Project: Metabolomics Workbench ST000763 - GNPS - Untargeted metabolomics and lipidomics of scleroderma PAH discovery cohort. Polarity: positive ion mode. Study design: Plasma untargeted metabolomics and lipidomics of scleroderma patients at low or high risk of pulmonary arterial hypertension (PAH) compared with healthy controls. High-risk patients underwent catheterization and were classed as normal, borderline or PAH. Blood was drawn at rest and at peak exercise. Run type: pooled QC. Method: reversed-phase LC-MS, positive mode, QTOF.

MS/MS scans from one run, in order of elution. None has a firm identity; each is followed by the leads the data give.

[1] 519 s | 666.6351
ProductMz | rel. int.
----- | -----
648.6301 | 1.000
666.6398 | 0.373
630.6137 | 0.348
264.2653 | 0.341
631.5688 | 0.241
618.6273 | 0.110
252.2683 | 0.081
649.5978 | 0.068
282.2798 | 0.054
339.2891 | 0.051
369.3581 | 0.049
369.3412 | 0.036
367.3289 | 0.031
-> Ion formula probably C42H84NO4+. A better scan would help confirm this.

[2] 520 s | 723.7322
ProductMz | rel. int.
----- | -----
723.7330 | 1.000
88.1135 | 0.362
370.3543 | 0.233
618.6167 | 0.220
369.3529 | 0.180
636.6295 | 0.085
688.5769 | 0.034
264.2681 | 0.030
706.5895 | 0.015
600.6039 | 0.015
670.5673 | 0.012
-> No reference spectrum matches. Candidate ion formulas, none certain: C46H95N2O3+, score 0.19.

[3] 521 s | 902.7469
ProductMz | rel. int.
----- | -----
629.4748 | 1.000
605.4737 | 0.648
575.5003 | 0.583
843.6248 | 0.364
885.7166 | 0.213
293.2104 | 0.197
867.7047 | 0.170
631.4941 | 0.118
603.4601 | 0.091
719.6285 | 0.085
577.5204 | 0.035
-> Ion formula probably C55H100NO8+.
Annotated peaks: 293.2104 = C18H29O3+; 603.4601 = C37H63O6+; 629.4748 = C39H65O6+; 631.4941 = C39H67O6+; 867.7047 = C55H95O7+ loss of H2O + NH3; 885.7166 = C55H97O8+ loss of NH3

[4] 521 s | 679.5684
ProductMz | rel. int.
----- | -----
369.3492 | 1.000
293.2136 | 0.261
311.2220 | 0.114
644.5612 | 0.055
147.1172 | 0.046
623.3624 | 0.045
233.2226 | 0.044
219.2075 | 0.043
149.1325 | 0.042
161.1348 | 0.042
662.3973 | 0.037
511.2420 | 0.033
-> Ion formula probably C45H75O4+. A better scan would help confirm this.

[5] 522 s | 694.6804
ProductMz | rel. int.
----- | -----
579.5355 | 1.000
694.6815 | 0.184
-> Likely inorganic or metal-containing ion.

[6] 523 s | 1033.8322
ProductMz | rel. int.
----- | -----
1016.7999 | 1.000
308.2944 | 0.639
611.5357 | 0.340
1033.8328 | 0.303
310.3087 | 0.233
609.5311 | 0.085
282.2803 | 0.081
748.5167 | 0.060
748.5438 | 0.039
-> Ion formula probably C61H114N2O8P+.
Annotated peaks: 282.2803 = C18H36NO+; 308.2944 = C20H38NO+; 1016.7999 = C61H111NO8P+ loss of NH3; 1033.8328 = C61H114N2O8P+ (precursor)
Chance of each structure for C61H110NO8P [M+NH4]+: CCC=CCC=CCC=CCC=CCC=CCCCCCCCCCCCCCCCCCCCCCC(=O)OCC(O)COP(=O)(O)OCCNC(=O)CCCCCCCCCC=CCCCCCC: 14%; CCCCC=CCCCCCCCCCCCCOCC(COP(=O)(O)OCCNC(=O)CCCCCCCCCC=CCCCCCC)OC(=O)CCCC=CCC=CCC=CCC=CCCCCC: 12%; not listed: 74%

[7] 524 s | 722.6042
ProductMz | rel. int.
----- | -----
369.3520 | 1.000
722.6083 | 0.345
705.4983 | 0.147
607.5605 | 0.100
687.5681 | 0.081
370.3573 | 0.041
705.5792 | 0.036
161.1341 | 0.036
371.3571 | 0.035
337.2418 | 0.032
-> Likely the lipid CE 20:4;O2 (C47H76O4, [M+NH4]+).
Annotated peaks: 369.3520 = C27H45+; 687.5681 = C47H75O3+ loss of H2O + NH3; 722.6083 = C47H80NO4+ (precursor)

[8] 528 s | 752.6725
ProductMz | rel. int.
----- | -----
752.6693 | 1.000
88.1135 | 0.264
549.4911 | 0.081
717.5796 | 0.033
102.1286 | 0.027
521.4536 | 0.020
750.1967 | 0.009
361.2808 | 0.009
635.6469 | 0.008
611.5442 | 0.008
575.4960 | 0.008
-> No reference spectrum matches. No formula scored well. By mass alone: 102.1286 C6H16N+, 88.1135 C5H14N+.

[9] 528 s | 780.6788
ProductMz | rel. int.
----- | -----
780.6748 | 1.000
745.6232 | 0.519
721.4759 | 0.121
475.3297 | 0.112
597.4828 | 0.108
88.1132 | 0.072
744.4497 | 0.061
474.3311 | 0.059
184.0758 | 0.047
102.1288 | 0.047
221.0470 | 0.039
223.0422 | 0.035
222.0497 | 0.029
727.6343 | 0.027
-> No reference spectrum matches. No formula scored well. By mass alone: 102.1288 C6H16N+, 88.1132 C5H14N+.

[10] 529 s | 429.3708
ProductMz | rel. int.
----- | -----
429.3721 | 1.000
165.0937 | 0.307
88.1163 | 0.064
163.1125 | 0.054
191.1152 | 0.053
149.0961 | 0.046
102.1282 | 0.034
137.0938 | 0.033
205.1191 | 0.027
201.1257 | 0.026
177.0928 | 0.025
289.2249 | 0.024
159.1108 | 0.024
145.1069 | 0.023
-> Ion formula probably C29H49O2+.

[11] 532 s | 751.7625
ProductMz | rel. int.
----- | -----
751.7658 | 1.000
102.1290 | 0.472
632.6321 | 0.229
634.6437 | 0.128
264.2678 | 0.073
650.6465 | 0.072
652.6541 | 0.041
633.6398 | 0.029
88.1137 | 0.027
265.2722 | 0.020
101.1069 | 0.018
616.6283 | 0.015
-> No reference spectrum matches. Candidate ion formulas, none certain: C48H99N2O3+, score 0.14. By mass alone: 102.1290 C6H16N+.

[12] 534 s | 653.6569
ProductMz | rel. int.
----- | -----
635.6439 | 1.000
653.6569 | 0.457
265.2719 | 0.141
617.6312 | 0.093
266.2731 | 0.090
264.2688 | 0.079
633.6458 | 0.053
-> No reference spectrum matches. Candidate ion formulas, none certain: C41H85N2O3+, score 0.90. If right, neutral C41H84N2O3, [M+H]+. Under C41H85N2O3+: peaks explained: 635.6439 C41H83N2O2+, 617.6312 C41H81N2O+, 264.2688 C18H34N+.

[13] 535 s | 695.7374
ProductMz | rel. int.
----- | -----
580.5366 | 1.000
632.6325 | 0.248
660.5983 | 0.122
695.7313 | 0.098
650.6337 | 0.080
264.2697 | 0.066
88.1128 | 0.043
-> Likely inorganic or metal-containing ion.

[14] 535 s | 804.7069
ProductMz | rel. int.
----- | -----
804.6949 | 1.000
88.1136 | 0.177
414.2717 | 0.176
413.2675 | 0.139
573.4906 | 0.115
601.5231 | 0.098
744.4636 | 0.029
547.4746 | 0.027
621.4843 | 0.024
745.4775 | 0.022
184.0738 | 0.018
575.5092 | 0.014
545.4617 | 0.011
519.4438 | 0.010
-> Composition C50H94NO6+; not identified further. A better scan would help confirm this.

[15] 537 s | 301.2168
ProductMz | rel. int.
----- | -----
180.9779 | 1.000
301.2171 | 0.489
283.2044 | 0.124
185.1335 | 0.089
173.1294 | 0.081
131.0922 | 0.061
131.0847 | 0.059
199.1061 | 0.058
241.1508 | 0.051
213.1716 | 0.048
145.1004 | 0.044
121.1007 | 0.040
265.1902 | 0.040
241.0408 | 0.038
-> Likely formula C20H28O2 ([M+H]+, ion C20H29O2+). Some main peaks are unassigned, so the spectrum may be mixed.

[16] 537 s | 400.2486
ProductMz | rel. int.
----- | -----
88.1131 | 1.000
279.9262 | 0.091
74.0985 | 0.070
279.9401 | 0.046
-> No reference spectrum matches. Candidate ion formulas, none certain: C24H34NO4+, score 0.30. By mass alone: 88.1131 C5H14N+.

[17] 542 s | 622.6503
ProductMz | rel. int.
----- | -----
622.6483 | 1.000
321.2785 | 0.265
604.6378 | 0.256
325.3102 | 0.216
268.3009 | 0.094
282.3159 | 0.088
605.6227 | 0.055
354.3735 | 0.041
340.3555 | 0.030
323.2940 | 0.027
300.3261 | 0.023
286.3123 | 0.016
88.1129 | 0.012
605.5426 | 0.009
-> Likely formula C41H83NO2 ([M+H]+, ion C41H84NO2+).
Annotated peaks: 88.1129 = C5H14N+; 268.3009 = C18H38N+; 282.3159 = C19H40N+; 286.3123 = C18H40NO+; 300.3261 = C19H42NO+; 323.2940 = C21H39O2+; 325.3102 = C21H41O2+; 354.3735 = C23H48NO+; 604.6378 = C41H82NO+ loss of H2O; 605.6227 = C41H81O2+ loss of NH3; 622.6483 = C41H84NO2+ (precursor)
Chance of each structure for C41H83NO2 [M+H]+: CCCCCCCCCCCCCCCCCCCCCCC(=O)NC(C)C(O)CCCCCCCCCCCCCCC (in silico): 18%; not listed: 82%

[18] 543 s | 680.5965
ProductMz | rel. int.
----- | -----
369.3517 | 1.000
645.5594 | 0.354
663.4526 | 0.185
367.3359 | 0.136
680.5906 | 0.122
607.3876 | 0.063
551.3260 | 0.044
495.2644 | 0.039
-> Likely formula C45H74O3 ([M+NH4]+, ion C45H78NO3+). Likely class: Steroids and steroid derivatives.
Annotated peaks: 367.3359 = C27H43+; 369.3517 = C27H45+; 645.5594 = C45H73O2+ loss of H2O + NH3

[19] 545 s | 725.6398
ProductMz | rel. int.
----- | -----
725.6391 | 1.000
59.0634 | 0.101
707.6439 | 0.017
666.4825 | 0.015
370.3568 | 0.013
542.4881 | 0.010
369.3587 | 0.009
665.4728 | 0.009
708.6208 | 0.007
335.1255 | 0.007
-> Composition C43H85N2O6+; not identified further. This ion alone may not settle the call.

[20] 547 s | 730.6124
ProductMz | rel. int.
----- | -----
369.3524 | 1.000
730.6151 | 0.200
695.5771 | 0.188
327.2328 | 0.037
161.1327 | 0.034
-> Likely the lipid CE 22:6;O (C49H76O3, [M+NH4]+).
Annotated peaks: 369.3524 = C27H45+; 695.5771 = C49H75O2+ loss of H2O + NH3; 730.6151 = C49H80NO3+ (precursor)

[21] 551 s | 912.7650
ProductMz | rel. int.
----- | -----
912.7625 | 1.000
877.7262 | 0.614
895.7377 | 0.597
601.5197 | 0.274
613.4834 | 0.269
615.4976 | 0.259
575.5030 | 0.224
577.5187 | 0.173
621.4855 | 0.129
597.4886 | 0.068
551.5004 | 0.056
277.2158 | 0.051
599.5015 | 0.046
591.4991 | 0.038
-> Ion formula probably C57H102NO7+.
Annotated peaks: 277.2158 = C18H29O2+; 575.5030 = C37H67O4+; 577.5187 = C37H69O4+; 591.4991 = C37H67O5+; 597.4886 = C39H65O4+; 599.5015 = C39H67O4+; 601.5197 = C39H69O4+; 613.4834 = C39H65O5+; 615.4976 = C39H67O5+; 877.7262 = C57H97O6+ loss of H2O + NH3; 895.7377 = C57H99O7+ loss of NH3; 912.7625 = C57H102NO7+ (precursor)

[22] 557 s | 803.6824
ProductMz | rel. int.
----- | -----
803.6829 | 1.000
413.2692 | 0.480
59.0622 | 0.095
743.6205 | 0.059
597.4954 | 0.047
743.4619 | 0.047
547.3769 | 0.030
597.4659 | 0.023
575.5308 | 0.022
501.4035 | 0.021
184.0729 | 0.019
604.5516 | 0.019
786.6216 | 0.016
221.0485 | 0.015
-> Ion formula probably C49H91N2O6+. This ion alone may not settle the call.
Annotated peaks: 413.2692 = C26H37O4+; 743.6205 = C47H83O6+ loss of C2H8N2; 803.6829 = C49H91N2O6+ (precursor)

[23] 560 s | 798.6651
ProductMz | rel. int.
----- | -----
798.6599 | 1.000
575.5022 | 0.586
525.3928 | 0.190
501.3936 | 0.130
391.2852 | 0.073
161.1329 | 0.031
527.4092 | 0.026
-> Ion formula probably C50H88NO6+.
Annotated peaks: 161.1329 = C12H17+; 391.2852 = C24H39O4+; 501.3936 = C32H53O4+; 525.3928 = C34H53O4+; 527.4092 = C34H55O4+; 575.5022 = C37H67O4+; 798.6599 = C50H88NO6+ (precursor)

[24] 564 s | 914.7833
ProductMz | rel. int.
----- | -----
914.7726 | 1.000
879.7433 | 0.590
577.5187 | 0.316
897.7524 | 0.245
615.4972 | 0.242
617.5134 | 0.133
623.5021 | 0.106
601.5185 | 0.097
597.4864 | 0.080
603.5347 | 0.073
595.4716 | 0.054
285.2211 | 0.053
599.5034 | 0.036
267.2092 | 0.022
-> Ion formula probably C57H104NO7+.
Annotated peaks: 285.2211 = C20H29O+; 577.5187 = C37H69O4+; 597.4864 = C39H65O4+; 599.5034 = C39H67O4+; 601.5185 = C39H69O4+; 603.5347 = C39H71O4+; 615.4972 = C39H67O5+; 617.5134 = C39H69O5+; 879.7433 = C57H99O6+ loss of H2O + NH3; 897.7524 = C57H101O7+ loss of NH3; 914.7726 = C57H104NO7+ (precursor)

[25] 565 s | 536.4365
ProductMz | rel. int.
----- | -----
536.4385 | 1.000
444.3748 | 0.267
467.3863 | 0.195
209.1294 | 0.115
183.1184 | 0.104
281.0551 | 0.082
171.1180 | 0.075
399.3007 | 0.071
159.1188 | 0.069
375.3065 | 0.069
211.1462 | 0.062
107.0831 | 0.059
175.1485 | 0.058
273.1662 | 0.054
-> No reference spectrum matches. No formula scored well. By mass alone: 171.1180 C13H15+.

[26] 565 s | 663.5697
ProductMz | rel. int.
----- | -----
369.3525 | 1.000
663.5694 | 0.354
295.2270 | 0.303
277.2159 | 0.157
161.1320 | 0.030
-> Likely formula C45H74O3 ([M+H]+, ion C45H75O3+). Likely class: Steroids and steroid derivatives.
Annotated peaks: 277.2159 = C18H29O2+; 295.2270 = C18H31O3+; 369.3525 = C27H45+; 663.5694 = C45H75O3+ (precursor)
Chance of each structure for C45H74O3 [M+H]+: CCCCCc1oc(CCCCCCC(=O)OC2CCC3(C)C(=CCC4C3CCC3(C)C(C(C)CCCC(C)C)CCC43)C2)c(C)c1C: 14%; not listed: 86%

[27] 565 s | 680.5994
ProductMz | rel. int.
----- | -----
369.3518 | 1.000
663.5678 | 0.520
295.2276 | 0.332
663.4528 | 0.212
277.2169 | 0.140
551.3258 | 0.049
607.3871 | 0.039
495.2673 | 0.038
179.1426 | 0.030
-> [M+NH4]+ of C45H74O3; a weak lead is CCCc1oc(CCCCCCCCC(=O)OC2CCC3(C)C(=CCC4C3CCC3(C)C(C(C)CCCC(C)C)CCC43)C2)c(C)c1C or something close to it. Likely class: Steroids and steroid derivatives.
Annotated peaks: 277.2169 = C18H29O2+; 295.2276 = C18H31O3+; 369.3518 = C27H45+; 663.5678 = C45H75O3+ loss of NH3
Chance of each structure for C45H74O3 [M+NH4]+: CCCCCc1oc(CCCCCCC(=O)OC2CCC3(C)C(=CCC4C3CCC3(C)C(C(C)CCCC(C)C)CCC43)C2)c(C)c1C: 14%; CCCc1oc(CCCCCCCCC(=O)OC2CCC3(C)C(=CCC4C3CCC3(C)C(C(C)CCCC(C)C)CCC43)C2)c(C)c1C: 10%; not listed: 76%

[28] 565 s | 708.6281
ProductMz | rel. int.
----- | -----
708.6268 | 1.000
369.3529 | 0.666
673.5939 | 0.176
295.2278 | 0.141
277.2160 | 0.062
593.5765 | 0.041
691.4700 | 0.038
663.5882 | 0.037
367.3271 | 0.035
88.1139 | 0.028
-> [M+NH4]+ of C47H78O3; a weak lead is CCCc1oc(CCCCCCCCCCC(=O)OC2CCC3(C)C(=CCC4C3CCC3(C)C(C(C)CCCC(C)C)CCC43)C2)c(C)c1C or something close to it. Likely class: Steroids and steroid derivatives.
Annotated peaks: 277.2160 = C18H29O2+; 295.2278 = C18H31O3+; 369.3529 = C27H45+; 673.5939 = C47H77O2+ loss of H2O + NH3; 708.6268 = C47H82NO3+ (precursor)

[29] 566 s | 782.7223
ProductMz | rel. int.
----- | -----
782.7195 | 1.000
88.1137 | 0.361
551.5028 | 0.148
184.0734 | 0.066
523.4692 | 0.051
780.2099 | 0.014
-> Composition C48H96NO6+; not identified further.
